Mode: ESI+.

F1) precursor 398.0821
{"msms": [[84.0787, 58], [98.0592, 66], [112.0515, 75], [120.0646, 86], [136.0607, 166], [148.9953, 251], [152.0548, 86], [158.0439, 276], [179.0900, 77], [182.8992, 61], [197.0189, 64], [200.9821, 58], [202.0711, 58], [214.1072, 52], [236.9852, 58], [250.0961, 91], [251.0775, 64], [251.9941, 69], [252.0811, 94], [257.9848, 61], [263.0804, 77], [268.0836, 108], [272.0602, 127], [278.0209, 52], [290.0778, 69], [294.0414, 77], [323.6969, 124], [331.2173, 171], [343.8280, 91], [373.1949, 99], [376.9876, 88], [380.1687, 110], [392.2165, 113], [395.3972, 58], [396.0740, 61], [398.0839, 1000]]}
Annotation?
Best ion formula, uncertain: C12H18N5NaO7P+. A better scan would help confirm this. tR 181 s.

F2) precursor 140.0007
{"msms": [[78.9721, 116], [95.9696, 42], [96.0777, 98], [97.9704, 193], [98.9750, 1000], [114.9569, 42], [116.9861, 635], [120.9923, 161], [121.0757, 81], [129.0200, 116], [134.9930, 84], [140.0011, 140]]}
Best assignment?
Reads as inorganic or metal-containing ion. Estimated probability 0.80. tR 184 s.

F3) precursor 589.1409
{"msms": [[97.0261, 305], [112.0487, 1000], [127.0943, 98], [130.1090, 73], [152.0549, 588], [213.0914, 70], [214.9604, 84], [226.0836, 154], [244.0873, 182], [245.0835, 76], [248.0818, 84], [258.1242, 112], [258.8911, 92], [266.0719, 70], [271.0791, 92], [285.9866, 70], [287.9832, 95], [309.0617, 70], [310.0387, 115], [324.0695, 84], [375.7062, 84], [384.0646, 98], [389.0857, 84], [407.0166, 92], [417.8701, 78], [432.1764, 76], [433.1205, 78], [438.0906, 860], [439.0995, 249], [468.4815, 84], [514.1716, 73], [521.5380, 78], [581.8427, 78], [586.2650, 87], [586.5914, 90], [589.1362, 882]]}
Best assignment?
Likely formula C19H25N8O12P ([M+H]+, ion C19H26N8O12P+). Estimated probability 0.74. tR 185 s.
Chance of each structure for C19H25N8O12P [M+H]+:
- Nc1ccn(C2OC(COP(=O)(O)OC3C(CO)OC(n4cnc5c(=O)[nH]c(N)nc54)C3O)C(O)C2O)c(=O)n1 (0.30)
- Nc1ccn(C2OC(CO)C(OP(=O)(O)OCC3OC(n4cnc5c(=O)[nH]c(N)nc54)C(O)C3O)C2O)c(=O)n1 (0.08)
- Nc1ccn(C2OC(COP(=O)(O)OC3C(O)C(CO)OC3n3cnc4c(=O)[nH]c(N)nc43)C(O)C2O)c(=O)n1 (0.07)
- Nc1ccn(C2OC(COP(=O)(O)OCC3OC(n4cnc5c(=O)[nH]c(N)nc54)C(O)C3O)C(O)C2O)c(=O)n1 (0.06)
- N=c1ccn(C2OC(CO)C(O)C2OP(=O)(O)OCC2OC(n3cnc4c(O)nc(=N)[nH]c43)C(O)C2O)c(O)n1 (0.05)
- something else (0.44)
Assigned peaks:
- 258.1242 C12H21NO3P+
- 589.1362 C19H26N8O12P+ (precursor)

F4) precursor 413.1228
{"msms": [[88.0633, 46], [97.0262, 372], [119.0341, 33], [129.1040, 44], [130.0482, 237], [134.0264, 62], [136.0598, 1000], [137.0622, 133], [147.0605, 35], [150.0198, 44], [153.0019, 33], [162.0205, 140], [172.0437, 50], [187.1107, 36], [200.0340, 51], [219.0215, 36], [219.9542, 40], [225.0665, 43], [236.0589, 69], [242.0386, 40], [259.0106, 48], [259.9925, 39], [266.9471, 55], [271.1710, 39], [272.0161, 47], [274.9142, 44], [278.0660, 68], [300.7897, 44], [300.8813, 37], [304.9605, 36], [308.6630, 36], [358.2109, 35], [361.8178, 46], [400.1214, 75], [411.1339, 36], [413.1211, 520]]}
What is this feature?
Best ion formula, uncertain: C15H21N6O6S+. Likely class: 5'-deoxyribonucleosides. Estimated probability 0.53. tR 187 s.
Assigned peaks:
- 97.0262 C3H3N3O+•
- 134.0264 C4H8NO2S+
- 136.0598 C4H10NO4+
- 162.0205 C5H8NO3S+
- 236.0589 C9H10N5OS+
- 242.0386 C8H8N3O6+
- 259.0106 C7H7N4O5S+
- 413.1211 C15H21N6O6S+ (precursor)

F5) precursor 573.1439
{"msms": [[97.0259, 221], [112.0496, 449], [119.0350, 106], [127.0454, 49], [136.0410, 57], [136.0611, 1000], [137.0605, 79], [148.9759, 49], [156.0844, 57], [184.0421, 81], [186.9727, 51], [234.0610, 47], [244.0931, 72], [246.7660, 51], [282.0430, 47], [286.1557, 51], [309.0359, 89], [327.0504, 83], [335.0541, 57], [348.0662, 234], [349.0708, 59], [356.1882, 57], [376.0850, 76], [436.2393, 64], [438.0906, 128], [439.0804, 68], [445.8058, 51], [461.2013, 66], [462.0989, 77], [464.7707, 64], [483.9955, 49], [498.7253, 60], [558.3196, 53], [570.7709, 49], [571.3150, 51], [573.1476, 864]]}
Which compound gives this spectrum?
Fragments with one fitting formula: 112.0496 C4H6N3O+. No confident formula. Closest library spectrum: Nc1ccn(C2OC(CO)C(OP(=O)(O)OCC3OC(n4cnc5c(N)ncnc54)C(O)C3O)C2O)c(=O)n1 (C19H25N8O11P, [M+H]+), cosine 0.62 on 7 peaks; too weak to name it. tR 188 s.

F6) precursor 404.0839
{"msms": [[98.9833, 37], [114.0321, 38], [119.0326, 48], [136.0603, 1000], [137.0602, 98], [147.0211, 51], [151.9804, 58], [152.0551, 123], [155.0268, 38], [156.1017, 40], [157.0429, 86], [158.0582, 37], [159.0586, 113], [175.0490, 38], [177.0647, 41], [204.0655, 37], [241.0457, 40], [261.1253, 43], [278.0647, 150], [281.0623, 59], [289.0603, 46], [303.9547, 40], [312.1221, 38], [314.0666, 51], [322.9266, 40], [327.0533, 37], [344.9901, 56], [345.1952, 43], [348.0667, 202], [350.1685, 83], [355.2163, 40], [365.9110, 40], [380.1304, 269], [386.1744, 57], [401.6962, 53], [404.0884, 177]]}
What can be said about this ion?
No confident formula. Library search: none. tR 189 s.

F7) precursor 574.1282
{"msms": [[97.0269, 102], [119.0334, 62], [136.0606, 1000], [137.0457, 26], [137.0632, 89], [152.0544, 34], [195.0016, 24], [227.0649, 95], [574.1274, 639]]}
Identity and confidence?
[M+H]+ of C19H24N7O12P; a weak lead is Nc1ncnc2c1ncn2C1OC(COP(=O)(O)OCC2OC(n3ccc(=O)[nH]c3=O)C(O)C2O)C(O)C1O or something close to it. Estimated probability 0.51. tR 190 s.
Chance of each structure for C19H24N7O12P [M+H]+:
- Nc1ncnc2c1ncn2C1OC(CO)C(OP(=O)(O)OCC2OC(n3ccc(=O)[nH]c3=O)C(O)C2O)C1O (0.16)
- Uridylyladenosine, Nc1ncnc2c1ncn2C1OC(COP(=O)(O)OC2C(CO)OC(n3ccc(=O)[nH]c3=O)C2O)C(O)C1O (0.07)
- Nc1ncnc2c1ncn2C1OC(COP(=O)(O)OCC2OC(n3ccc(=O)[nH]c3=O)C(O)C2O)C(O)C1O (0.03)
- something else (0.74)
Assigned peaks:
- 97.0269 C5H5O2+
- 119.0334 C4H7O4+
- 574.1274 C19H25N7O12P+ (precursor)

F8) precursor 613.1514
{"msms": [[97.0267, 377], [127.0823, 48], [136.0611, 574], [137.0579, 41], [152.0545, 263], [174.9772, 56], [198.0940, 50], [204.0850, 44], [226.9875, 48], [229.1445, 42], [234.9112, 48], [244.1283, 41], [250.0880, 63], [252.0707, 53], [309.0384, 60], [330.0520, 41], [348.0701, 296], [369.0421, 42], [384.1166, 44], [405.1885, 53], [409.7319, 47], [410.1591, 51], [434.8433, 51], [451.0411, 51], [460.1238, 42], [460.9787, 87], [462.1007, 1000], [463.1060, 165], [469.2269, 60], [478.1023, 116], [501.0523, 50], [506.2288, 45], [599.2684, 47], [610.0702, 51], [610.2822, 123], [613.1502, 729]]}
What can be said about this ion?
Likely formula C20H25N10O11P ([M+H]+, ion C20H26N10O11P+). Likely class: Purine nucleotides. Estimated probability 0.93. tR 190 s.
Chance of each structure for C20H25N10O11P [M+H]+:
- Nc1nc2c(ncn2C2OC(CO)C(O)C2OP(=O)(O)OCC2OC(n3cnc4c(N)ncnc43)C(O)C2O)c(=O)[nH]1 (0.24)
- Nc1nc2c(ncn2C2OC(COP(=O)(O)OC3C(CO)OC(n4cnc5c(N)ncnc54)C3O)C(O)C2O)c(=O)[nH]1 (0.17)
- Nc1nc2c(ncn2C2OC(CO)C(OP(=O)(O)OCC3OC(n4cnc5c(N)ncnc54)C(O)C3O)C2O)c(=O)[nH]1 (0.07)
- Nc1nc2c(ncn2C2OC(COP(=O)(O)OCC3OC(n4cnc5c(N)ncnc54)C(O)C3O)C(O)C2O)c(=O)[nH]1 (0.03)
- something else (0.49)
Assigned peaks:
- 97.0267 C3H3N3O+•
- 136.0611 C5H6N5+
- 152.0545 C4H10NO5+
- 174.9772 C5H4O5P+
- 460.1238 C17H19N9O5P+
- 613.1502 C20H26N10O11P+ (precursor)

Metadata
Species: Mus musculus
Instrument: Bruker impact HD (Q-TOF)
Study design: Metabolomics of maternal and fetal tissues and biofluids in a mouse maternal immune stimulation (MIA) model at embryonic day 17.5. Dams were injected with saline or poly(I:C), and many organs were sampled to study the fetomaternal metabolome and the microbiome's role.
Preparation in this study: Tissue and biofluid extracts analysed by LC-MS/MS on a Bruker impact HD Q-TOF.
Time: embryonic day 17.5
Study: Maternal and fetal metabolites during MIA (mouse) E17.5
